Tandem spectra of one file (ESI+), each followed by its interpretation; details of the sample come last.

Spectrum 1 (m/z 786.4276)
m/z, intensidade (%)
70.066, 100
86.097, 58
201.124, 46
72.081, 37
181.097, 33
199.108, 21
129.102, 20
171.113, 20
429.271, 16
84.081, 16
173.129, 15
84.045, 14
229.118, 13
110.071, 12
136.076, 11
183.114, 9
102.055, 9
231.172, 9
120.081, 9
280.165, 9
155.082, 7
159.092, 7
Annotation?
Fragments with one fitting formula: 171.113 C8H15N2O2+, 159.092 C10H11N2+, 155.082 C7H11N2O2+, 136.076 C8H10NO+, 120.081 C8H10N+, 110.071 C5H8N3+, 102.055 C4H8NO2+, 86.097 C5H12N+, 84.081 C5H10N+, 84.045 C4H6NO+, 72.081 C4H10N+, 70.066 C4H8N+. Possible markers: 86.097 (leucine or isoleucine immonium), 84.081 (lysine or pipecolate immonium), 70.066 (proline immonium). No confident formula. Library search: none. RT 190 s.

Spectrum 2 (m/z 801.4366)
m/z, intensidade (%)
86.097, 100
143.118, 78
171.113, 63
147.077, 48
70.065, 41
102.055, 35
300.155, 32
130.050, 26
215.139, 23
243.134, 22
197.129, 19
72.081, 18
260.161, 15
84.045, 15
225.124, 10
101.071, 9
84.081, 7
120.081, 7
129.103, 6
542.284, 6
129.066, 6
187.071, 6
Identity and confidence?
Fragments with one fitting formula: 171.113 C8H15N2O2+, 147.077 C5H11N2O3+, 143.118 C7H15N2O+, 130.050 C5H8NO3+, 129.066 C5H9N2O2+, 120.081 C8H10N+, 102.055 C4H8NO2+, 101.071 C4H9N2O+, 86.097 C5H12N+, 84.081 C5H10N+, 84.045 C4H6NO+, 72.081 C4H10N+, 70.065 C4H8N+. Possible markers: 86.097 (leucine or isoleucine immonium), 84.045 (glutamate or glutamine fragment), 70.065 (proline immonium). No confident formula. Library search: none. RT 190 s.

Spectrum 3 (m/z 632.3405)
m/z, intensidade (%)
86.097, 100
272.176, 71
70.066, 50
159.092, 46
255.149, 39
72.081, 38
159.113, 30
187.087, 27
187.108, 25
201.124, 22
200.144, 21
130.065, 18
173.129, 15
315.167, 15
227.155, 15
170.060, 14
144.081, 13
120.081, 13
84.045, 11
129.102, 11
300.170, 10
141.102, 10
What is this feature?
[M+H]+ of C30H45N7O8; a weak lead is CCC(C)C(NC(=O)C(CC(C)C)NC(=O)C(Cc1c[nH]c2ccccc12)NC(=O)C(N)CO)C(=O)NC(CC(N)=O)C(=O)O or something close to it. Estimated probability 0.51. RT 191 s.
Peak assignments: m/z 315.167 C13H23N4O5+; m/z 272.176 C16H22N3O+; m/z 255.149 C16H19N2O+; m/z 227.155 C15H19N2+; m/z 201.124 C9H17N2O3+; m/z 200.144 C14H18N+; m/z 187.108 C8H15N2O3+; m/z 187.087 C11H11N2O+; m/z 173.129 C8H17N2O2+; m/z 170.060 C11H8NO+; m/z 159.113 C7H15N2O2+; m/z 159.092 C10H11N2+; m/z 144.081 C10H10N+; m/z 141.102 C7H13N2O+; m/z 130.065 C9H8N+; m/z 120.081 C8H10N+; m/z 86.097 C5H12N+; m/z 84.045 C4H6NO+; m/z 72.081 C4H10N+; m/z 70.066 C4H8N+

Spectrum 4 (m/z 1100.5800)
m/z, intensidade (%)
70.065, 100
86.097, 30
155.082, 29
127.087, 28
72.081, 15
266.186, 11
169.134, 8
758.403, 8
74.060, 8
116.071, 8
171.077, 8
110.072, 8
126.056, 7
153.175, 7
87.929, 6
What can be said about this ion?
Best ion formula, uncertain: C55H78N11O13+. The call may need more than this one scan. Estimated probability 0.73. RT 191 s.
Candidates for C55H77N11O13 [M+H]+, with the chance of each: CCC(C)C(NC(=O)C1CCCN1C(=O)CNC(=O)C1CCCN1C(=O)C(Cc1ccccc1)NC(=O)C1CCCN1C(=O)C(Cc1ccc(O)cc1)NC(=O)C(N)C(C)C)C(=O)N1CCCC1C(=O)NC(CC(N)=O)C(=O)O, p=31%; other, p=69%
Peak assignments: m/z 266.186 C14H24N3O2+; m/z 171.077 C7H11N2O3+; m/z 169.134 C9H17N2O+; m/z 155.082 C7H11N2O2+; m/z 127.087 C6H11N2O+; m/z 126.056 C6H8NO2+; m/z 116.071 C5H10NO2+; m/z 110.072 C5H8N3+; m/z 86.097 C5H12N+; m/z 74.060 C3H8NO+; m/z 72.081 C4H10N+; m/z 70.065 C4H8N+

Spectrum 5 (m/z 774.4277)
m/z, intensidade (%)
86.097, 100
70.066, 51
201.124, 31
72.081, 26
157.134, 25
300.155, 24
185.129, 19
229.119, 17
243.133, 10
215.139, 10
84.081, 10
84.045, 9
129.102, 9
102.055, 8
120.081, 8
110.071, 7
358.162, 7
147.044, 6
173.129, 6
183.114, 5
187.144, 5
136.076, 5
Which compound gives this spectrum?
Fragments with one fitting formula: 173.129 C8H17N2O2+, 157.134 C8H17N2O+, 136.076 C8H10NO+, 120.081 C8H10N+, 110.071 C5H8N3+, 102.055 C4H8NO2+, 86.097 C5H12N+, 84.081 C5H10N+, 84.045 C4H6NO+, 72.081 C4H10N+, 70.066 C4H8N+. Possible markers: 86.097 (leucine or isoleucine immonium), 70.066 (proline immonium). No confident formula. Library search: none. RT 191 s.

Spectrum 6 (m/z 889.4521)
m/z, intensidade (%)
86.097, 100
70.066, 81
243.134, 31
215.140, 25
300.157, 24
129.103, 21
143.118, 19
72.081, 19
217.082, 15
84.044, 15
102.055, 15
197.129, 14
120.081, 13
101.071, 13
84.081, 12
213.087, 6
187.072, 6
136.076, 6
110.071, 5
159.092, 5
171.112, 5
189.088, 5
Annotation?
Best ion formula, uncertain: C38H65N8O16+. Estimated probability 0.71. RT 192 s.
Peak assignments: m/z 243.134 C11H19N2O4+; m/z 217.082 C8H13N2O5+; m/z 215.140 C10H19N2O3+; m/z 213.087 C9H13N2O4+; m/z 197.129 C10H17N2O2+; m/z 159.092 C10H11N2+; m/z 143.118 C7H15N2O+; m/z 136.076 C8H10NO+; m/z 120.081 C8H10N+; m/z 110.071 C5H8N3+; m/z 102.055 C4H8NO2+; m/z 101.071 C4H9N2O+; m/z 86.097 C5H12N+; m/z 84.081 C5H10N+; m/z 84.044 C4H6NO+; m/z 72.081 C4H10N+; m/z 70.066 C4H8N+

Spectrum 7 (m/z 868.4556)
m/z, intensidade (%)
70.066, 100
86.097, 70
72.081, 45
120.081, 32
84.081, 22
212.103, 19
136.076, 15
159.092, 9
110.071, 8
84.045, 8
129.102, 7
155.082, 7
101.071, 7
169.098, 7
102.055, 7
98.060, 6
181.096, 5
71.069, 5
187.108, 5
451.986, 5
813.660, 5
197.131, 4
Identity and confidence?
Fragments with one fitting formula: 159.092 C10H11N2+, 155.082 C7H11N2O2+, 136.076 C8H10NO+, 120.081 C8H10N+, 110.071 C5H8N3+, 102.055 C4H8NO2+, 101.071 C4H9N2O+, 98.060 C5H8NO+, 86.097 C5H12N+, 84.081 C5H10N+, 84.045 C4H6NO+, 72.081 C4H10N+, 70.066 C4H8N+. Possible markers: 136.076 (tyrosine immonium), 120.081 (phenylalanine immonium), 86.097 (leucine or isoleucine immonium). No confident formula. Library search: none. RT 192 s.

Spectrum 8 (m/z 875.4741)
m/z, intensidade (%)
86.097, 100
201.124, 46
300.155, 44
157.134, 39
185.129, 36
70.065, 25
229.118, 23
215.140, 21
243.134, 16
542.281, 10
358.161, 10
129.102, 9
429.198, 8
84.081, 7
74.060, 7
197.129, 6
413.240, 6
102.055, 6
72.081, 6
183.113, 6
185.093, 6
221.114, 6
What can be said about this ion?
Best ion formula, uncertain: C50H63N6O8+. This ion alone may not settle the call. Estimated probability 0.53. RT 192 s.
Peak assignments: m/z 542.281 C36H36N3O2+; m/z 413.240 C19H33N4O6+; m/z 300.155 C13H22N3O5+; m/z 243.134 C11H19N2O4+; m/z 229.118 C10H17N2O4+; m/z 221.114 C8H17N2O5+; m/z 215.140 C10H19N2O3+; m/z 201.124 C9H17N2O3+; m/z 197.129 C10H17N2O2+; m/z 185.129 C9H17N2O2+; m/z 185.093 C8H13N2O3+; m/z 183.113 C9H15N2O2+; m/z 157.134 C8H17N2O+; m/z 102.055 C4H8NO2+; m/z 86.097 C5H12N+; m/z 84.081 C5H10N+; m/z 74.060 C3H8NO+; m/z 72.081 C4H10N+; m/z 70.065 C4H8N+

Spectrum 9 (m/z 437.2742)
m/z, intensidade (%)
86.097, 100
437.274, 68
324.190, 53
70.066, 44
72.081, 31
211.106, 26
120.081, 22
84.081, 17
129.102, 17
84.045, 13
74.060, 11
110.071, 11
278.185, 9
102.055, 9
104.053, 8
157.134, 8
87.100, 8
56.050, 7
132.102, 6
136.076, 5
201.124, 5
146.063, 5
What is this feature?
Likely formula C20H38N4O5 ([M+Na]+, ion C20H38N4NaO5+). Estimated probability 0.79. RT 193 s.
Peak assignments: m/z 437.274 C20H38N4NaO5+ (precursor); m/z 324.190 C14H27N3NaO4+ (C6H11NO lost); m/z 278.185 C13H25N3NaO2+ (C7H13NO3 lost); m/z 211.106 C8H16N2NaO3+; m/z 201.124 C9H17N2O3+; m/z 157.134 C8H17N2O+; m/z 136.076 C8H10NO+; m/z 132.102 C6H14NO2+; m/z 120.081 C8H10N+; m/z 110.071 C5H8N3+; m/z 102.055 C4H8NO2+; m/z 86.097 C5H12N+; m/z 84.081 C5H10N+; m/z 84.045 C4H6NO+; m/z 74.060 C3H8NO+; m/z 72.081 C4H10N+; m/z 70.066 C4H8N+; m/z 56.050 C3H6N+

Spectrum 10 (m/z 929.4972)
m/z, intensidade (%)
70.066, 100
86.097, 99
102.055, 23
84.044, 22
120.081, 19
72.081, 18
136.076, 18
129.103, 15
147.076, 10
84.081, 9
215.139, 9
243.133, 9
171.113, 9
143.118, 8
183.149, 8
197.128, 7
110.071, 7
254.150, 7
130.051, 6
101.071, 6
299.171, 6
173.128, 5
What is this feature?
Fragments with one fitting formula: 171.113 C8H15N2O2+, 147.076 C5H11N2O3+, 130.051 C5H8NO3+, 120.081 C8H10N+, 110.071 C5H8N3+, 102.055 C4H8NO2+, 101.071 C4H9N2O+, 86.097 C5H12N+, 84.081 C5H10N+, 84.044 C4H6NO+, 72.081 C4H10N+, 70.066 C4H8N+. Possible markers: 120.081 (phenylalanine immonium), 86.097 (leucine or isoleucine immonium), 84.044 (glutamate or glutamine fragment). No confident formula. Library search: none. RT 193 s.

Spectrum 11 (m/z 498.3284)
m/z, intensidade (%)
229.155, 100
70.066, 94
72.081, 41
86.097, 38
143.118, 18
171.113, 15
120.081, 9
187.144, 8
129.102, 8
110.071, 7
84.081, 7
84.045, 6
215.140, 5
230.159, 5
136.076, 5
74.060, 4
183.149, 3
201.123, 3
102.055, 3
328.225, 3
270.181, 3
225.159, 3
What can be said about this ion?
[M+H]+ of C24H43N5O6; a weak lead is CCC(C)C(N)C(=O)NC(C(=O)N1CCCC1C(=O)NC(C(=O)NC(C)C(=O)O)C(C)C)C(C)C or something close to it. Likely class: Polypeptides. Estimated probability 0.51. RT 194 s.
Peak assignments: m/z 229.155 C11H21N2O3+; m/z 215.140 C10H19N2O3+; m/z 187.144 C9H19N2O2+; m/z 171.113 C8H15N2O2+; m/z 143.118 C7H15N2O+; m/z 136.076 C8H10NO+; m/z 120.081 C8H10N+; m/z 110.071 C5H8N3+; m/z 86.097 C5H12N+; m/z 84.081 C5H10N+; m/z 84.045 C4H6NO+; m/z 74.060 C3H8NO+; m/z 72.081 C4H10N+; m/z 70.066 C4H8N+

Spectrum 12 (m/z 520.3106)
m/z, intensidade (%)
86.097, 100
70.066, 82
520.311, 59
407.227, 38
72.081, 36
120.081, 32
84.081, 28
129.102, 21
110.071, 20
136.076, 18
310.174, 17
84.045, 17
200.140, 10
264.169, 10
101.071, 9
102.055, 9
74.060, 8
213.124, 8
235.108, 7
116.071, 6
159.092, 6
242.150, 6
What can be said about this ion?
Fragments with one fitting formula: 159.092 C10H11N2+, 136.076 C8H10NO+, 120.081 C8H10N+, 116.071 C5H10NO2+, 110.071 C5H8N3+, 102.055 C4H8NO2+, 101.071 C4H9N2O+, 86.097 C5H12N+, 84.081 C5H10N+, 84.045 C4H6NO+, 74.060 C3H8NO+, 72.081 C4H10N+, 70.066 C4H8N+. Possible markers: 136.076 (tyrosine immonium), 120.081 (phenylalanine immonium), 110.071 (histidine immonium). No confident formula. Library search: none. RT 195 s.

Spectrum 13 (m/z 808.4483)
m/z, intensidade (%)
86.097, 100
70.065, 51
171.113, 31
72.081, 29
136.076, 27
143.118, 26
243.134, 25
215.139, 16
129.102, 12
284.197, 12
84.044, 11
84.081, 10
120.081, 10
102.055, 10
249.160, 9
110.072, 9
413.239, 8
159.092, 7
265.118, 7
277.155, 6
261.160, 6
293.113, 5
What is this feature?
Fragments with one fitting formula: 171.113 C8H15N2O2+, 159.092 C10H11N2+, 143.118 C7H15N2O+, 136.076 C8H10NO+, 120.081 C8H10N+, 110.072 C5H8N3+, 102.055 C4H8NO2+, 86.097 C5H12N+, 84.081 C5H10N+, 84.044 C4H6NO+, 72.081 C4H10N+, 70.065 C4H8N+. Possible markers: 136.076 (tyrosine immonium), 86.097 (leucine or isoleucine immonium), 70.065 (proline immonium). No confident formula. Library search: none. RT 197 s.

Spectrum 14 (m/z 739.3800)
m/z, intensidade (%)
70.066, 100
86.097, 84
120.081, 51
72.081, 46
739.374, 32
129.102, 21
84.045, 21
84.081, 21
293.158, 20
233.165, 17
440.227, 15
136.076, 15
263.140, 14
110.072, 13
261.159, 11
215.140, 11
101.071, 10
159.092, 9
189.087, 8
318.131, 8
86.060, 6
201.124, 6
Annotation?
Fragments with one fitting formula: 159.092 C10H11N2+, 136.076 C8H10NO+, 120.081 C8H10N+, 110.072 C5H8N3+, 101.071 C4H9N2O+, 86.097 C5H12N+, 86.060 C4H8NO+, 84.081 C5H10N+, 84.045 C4H6NO+, 72.081 C4H10N+, 70.066 C4H8N+. Possible markers: 136.076 (tyrosine immonium), 120.081 (phenylalanine immonium), 86.097 (leucine or isoleucine immonium). No confident formula. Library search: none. RT 197 s.

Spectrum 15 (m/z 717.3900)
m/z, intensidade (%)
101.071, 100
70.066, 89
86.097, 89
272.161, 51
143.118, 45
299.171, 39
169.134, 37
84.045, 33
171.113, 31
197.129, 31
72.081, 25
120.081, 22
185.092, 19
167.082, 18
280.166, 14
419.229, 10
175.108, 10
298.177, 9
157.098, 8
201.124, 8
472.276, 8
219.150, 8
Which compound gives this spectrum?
Likely formula C34H52N8O9 ([M+H]+, ion C34H53N8O9+). Estimated probability 0.74. RT 197 s.
Peak assignments: m/z 472.276 C21H38N5O7+; m/z 298.177 C14H24N3O4+; m/z 280.166 C14H22N3O3+; m/z 272.161 C12H22N3O4+; m/z 219.150 C13H19N2O+; m/z 201.124 C9H17N2O3+; m/z 197.129 C10H17N2O2+; m/z 185.092 C8H13N2O3+; m/z 175.108 C7H15N2O3+; m/z 171.113 C8H15N2O2+; m/z 169.134 C9H17N2O+; m/z 167.082 C8H11N2O2+; m/z 157.098 C7H13N2O2+; m/z 143.118 C7H15N2O+; m/z 120.081 C8H10N+; m/z 101.071 C4H9N2O+; m/z 86.097 C5H12N+; m/z 84.045 C4H6NO+; m/z 72.081 C4H10N+; m/z 70.066 C4H8N+

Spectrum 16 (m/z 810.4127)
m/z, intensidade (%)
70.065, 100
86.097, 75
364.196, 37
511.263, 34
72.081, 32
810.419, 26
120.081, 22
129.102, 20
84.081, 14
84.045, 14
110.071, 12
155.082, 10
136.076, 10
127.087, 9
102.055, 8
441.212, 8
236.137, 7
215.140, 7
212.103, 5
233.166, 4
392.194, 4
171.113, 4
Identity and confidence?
Likely formula C37H57N9O10 ([M+Na]+, ion C37H57N9NaO10+). This ion alone may not settle the call. Estimated probability 0.72. RT 200 s.
Peak assignments: m/z 810.419 C37H57N9NaO10+ (precursor); m/z 233.166 C14H21N2O+; m/z 212.103 C9H14N3O3+; m/z 171.113 C8H15N2O2+; m/z 155.082 C7H11N2O2+; m/z 136.076 C8H10NO+; m/z 127.087 C6H11N2O+; m/z 120.081 C8H10N+; m/z 110.071 C5H8N3+; m/z 102.055 C4H8NO2+; m/z 86.097 C5H12N+; m/z 84.081 C5H10N+; m/z 84.045 C4H6NO+; m/z 72.081 C4H10N+; m/z 70.065 C4H8N+

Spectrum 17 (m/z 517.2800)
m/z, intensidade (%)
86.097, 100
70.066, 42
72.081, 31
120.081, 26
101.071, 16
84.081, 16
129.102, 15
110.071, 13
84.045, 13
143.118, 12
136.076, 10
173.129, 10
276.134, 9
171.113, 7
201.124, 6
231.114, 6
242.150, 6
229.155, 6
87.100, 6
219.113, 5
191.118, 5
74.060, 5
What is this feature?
Fragments with one fitting formula: 173.129 C8H17N2O2+, 143.118 C7H15N2O+, 136.076 C8H10NO+, 120.081 C8H10N+, 110.071 C5H8N3+, 101.071 C4H9N2O+, 86.097 C5H12N+, 84.081 C5H10N+, 84.045 C4H6NO+, 72.081 C4H10N+, 70.066 C4H8N+. Possible markers: 120.081 (phenylalanine immonium), 86.097 (leucine or isoleucine immonium), 84.081 (lysine or pipecolate immonium). No confident formula. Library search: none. RT 200 s.

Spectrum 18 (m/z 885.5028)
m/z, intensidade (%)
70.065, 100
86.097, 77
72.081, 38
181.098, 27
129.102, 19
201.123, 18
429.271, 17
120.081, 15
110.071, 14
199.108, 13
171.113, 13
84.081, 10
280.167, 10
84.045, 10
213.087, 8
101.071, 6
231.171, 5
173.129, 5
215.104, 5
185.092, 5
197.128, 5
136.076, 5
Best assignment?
Best ion formula, uncertain: C50H69N4O10+. This ion alone may not settle the call. Estimated probability 0.57. RT 201 s.
Peak assignments: m/z 280.167 C14H22N3O3+; m/z 231.171 C11H23N2O3+; m/z 215.104 C9H15N2O4+; m/z 213.087 C9H13N2O4+; m/z 201.123 C9H17N2O3+; m/z 199.108 C9H15N2O3+; m/z 197.128 C10H17N2O2+; m/z 185.092 C8H13N2O3+; m/z 181.098 C9H13N2O2+; m/z 173.129 C8H17N2O2+; m/z 171.113 C8H15N2O2+; m/z 136.076 C8H10NO+; m/z 120.081 C8H10N+; m/z 110.071 C5H8N3+; m/z 101.071 C4H9N2O+; m/z 86.097 C5H12N+; m/z 84.081 C5H10N+; m/z 84.045 C4H6NO+; m/z 72.081 C4H10N+; m/z 70.065 C4H8N+

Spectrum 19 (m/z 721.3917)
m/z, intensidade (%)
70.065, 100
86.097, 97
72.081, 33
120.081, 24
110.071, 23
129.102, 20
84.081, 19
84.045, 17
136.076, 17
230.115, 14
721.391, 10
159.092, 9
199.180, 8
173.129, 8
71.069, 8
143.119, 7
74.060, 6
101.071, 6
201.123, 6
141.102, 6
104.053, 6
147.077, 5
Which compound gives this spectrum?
Fragments with one fitting formula: 173.129 C8H17N2O2+, 159.092 C10H11N2+, 147.077 C5H11N2O3+, 143.119 C7H15N2O+, 141.102 C7H13N2O+, 136.076 C8H10NO+, 120.081 C8H10N+, 110.071 C5H8N3+, 101.071 C4H9N2O+, 86.097 C5H12N+, 84.081 C5H10N+, 84.045 C4H6NO+, 74.060 C3H8NO+, 72.081 C4H10N+, 70.065 C4H8N+. Possible markers: 136.076 (tyrosine immonium), 120.081 (phenylalanine immonium), 110.071 (histidine immonium). Candidate ion formulas, none certain: C37H57N2O12+, score 0.10. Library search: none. RT 202 s.

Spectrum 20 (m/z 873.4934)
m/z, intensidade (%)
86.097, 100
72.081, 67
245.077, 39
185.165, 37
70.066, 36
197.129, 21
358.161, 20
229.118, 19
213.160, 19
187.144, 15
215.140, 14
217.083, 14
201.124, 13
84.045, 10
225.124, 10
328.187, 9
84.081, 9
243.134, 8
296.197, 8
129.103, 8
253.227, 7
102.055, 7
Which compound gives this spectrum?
Best ion formula, uncertain: C39H69N8O14+. Estimated probability 0.62. RT 203 s.
Peak assignments: m/z 296.197 C15H26N3O3+; m/z 253.227 C15H29N2O+; m/z 245.077 C9H13N2O6+; m/z 243.134 C11H19N2O4+; m/z 229.118 C10H17N2O4+; m/z 225.124 C11H17N2O3+; m/z 215.140 C10H19N2O3+; m/z 213.160 C11H21N2O2+; m/z 201.124 C9H17N2O3+; m/z 197.129 C10H17N2O2+; m/z 187.144 C9H19N2O2+; m/z 185.165 C10H21N2O+; m/z 102.055 C4H8NO2+; m/z 86.097 C5H12N+; m/z 84.081 C5H10N+; m/z 84.045 C4H6NO+; m/z 72.081 C4H10N+; m/z 70.066 C4H8N+

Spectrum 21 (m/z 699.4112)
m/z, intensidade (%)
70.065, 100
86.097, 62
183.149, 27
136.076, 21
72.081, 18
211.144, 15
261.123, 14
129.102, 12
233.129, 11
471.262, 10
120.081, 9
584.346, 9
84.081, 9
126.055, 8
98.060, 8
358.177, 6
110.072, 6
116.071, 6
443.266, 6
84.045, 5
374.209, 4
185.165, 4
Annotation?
Likely formula C36H54N6O8 ([M+H]+, ion C36H55N6O8+). Likely class: Polypeptides. Estimated probability 0.85. RT 203 s.
Peak assignments: m/z 584.346 C31H46N5O6+ (C5H9NO2 lost); m/z 471.262 C25H35N4O5+; m/z 374.209 C20H28N3O4+; m/z 358.177 C19H24N3O4+; m/z 261.123 C14H17N2O3+; m/z 233.129 C13H17N2O2+; m/z 211.144 C11H19N2O2+; m/z 185.165 C10H21N2O+; m/z 183.149 C10H19N2O+; m/z 136.076 C8H10NO+; m/z 126.055 C6H8NO2+; m/z 120.081 C8H10N+; m/z 116.071 C5H10NO2+; m/z 110.072 C5H8N3+; m/z 98.060 C5H8NO+; m/z 86.097 C5H12N+; m/z 84.081 C5H10N+; m/z 84.045 C4H6NO+; m/z 72.081 C4H10N+; m/z 70.065 C4H8N+

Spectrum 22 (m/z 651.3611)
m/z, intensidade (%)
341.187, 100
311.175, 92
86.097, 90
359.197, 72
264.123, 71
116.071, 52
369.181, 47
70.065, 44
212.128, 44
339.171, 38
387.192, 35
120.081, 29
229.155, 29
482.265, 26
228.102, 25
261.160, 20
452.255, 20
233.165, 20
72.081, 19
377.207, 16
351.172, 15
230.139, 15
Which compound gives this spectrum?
Best ion formula, uncertain: C32H51N4O10+. Estimated probability 0.64. RT 203 s.
Peak assignments: m/z 482.265 C29H38O6+•; m/z 452.255 C28H36O5+•; m/z 387.192 C21H27N2O5+; m/z 377.207 C20H29N2O5+; m/z 369.181 C21H25N2O4+; m/z 359.197 C20H27N2O4+; m/z 351.172 C21H23N2O3+; m/z 341.187 C20H25N2O3+; m/z 339.171 C20H23N2O3+; m/z 311.175 C19H23N2O2+; m/z 264.123 C14H18NO4+; m/z 261.160 C15H21N2O2+; m/z 233.165 C14H21N2O+; m/z 230.139 C11H20NO4+; m/z 229.155 C11H21N2O3+; m/z 228.102 C14H14NO2+; m/z 212.128 C11H18NO3+; m/z 120.081 C8H10N+; m/z 116.071 C5H10NO2+; m/z 86.097 C5H12N+; m/z 72.081 C4H10N+; m/z 70.065 C4H8N+

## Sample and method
Species: Mus musculus
Instrument: Q Exactive
Study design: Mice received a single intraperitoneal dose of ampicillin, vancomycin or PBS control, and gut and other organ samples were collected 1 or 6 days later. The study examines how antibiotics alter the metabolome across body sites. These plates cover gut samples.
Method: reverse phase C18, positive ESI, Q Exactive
Extract: methanol-water (1:1)
Material: jejunum
Data set: ABX 3D Mouse Plates 1-16
Accession: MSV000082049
